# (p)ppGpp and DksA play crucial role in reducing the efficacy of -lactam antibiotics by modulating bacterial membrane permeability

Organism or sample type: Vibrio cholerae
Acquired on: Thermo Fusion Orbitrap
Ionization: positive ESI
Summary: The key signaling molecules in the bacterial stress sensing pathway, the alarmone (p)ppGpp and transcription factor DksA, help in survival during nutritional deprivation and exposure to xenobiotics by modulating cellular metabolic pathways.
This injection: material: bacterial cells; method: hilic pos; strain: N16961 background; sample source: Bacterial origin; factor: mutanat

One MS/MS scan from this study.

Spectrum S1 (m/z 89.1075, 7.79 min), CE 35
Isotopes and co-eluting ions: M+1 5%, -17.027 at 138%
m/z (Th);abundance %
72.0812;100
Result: Likely formula C4H12N2 ([M+H]+, ion C4H13N2+). This scan alone may not settle the call. Confidence 0.78.
Chance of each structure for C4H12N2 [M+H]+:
Putrescine, NCCCCN: 0.33
1,1-Dimethylethylenediamine, CN(C)CCN: 0.05
N-Ethylethylenediamine, CCNCCN: 0.05
none of these: 0.57
Fragment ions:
72.0812 = C4H10N+ (NH3 lost)
